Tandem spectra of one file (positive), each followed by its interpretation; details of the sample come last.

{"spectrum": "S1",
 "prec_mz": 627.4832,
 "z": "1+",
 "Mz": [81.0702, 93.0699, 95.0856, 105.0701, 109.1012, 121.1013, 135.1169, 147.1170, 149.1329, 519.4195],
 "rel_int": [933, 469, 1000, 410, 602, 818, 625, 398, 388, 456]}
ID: Small ions: 149.1329 C11H17+, 147.1170 C11H15+, 135.1169 C10H15+, 121.1013 C9H13+, 109.1012 C8H13+, 105.0701 C8H9+, 95.0856 C7H11+, 93.0699 C7H9+, 81.0702 C6H9+. No confident formula. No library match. Observed at 520 s.

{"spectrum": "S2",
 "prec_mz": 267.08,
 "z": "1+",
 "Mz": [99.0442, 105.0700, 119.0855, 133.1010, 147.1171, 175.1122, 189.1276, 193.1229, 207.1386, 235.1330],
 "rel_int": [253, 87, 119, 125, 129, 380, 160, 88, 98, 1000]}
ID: Small ions: 147.1171 C11H15+, 133.1010 C10H13+, 119.0855 C9H11+, 105.0700 C8H9+, 99.0442 C5H7O2+. No confident formula. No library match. Observed at 524 s.

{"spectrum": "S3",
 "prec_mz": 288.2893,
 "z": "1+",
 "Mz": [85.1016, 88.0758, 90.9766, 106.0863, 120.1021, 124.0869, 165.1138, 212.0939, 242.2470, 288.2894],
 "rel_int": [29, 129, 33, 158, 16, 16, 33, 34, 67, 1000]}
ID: Small ions: 120.1021 C5H14NO2+, 106.0863 C4H12NO2+, 88.0758 C4H10NO+, 85.1016 C6H13+. No confident formula. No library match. Observed at 524 s.

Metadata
Source given for the study: environmental samples
Mass spectrometer: Q Exactive
Setting: coral reef
Material: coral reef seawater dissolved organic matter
Extract: PPL solid phase extraction
Dataset: Coral Reef DOM - HRAMP
Tags: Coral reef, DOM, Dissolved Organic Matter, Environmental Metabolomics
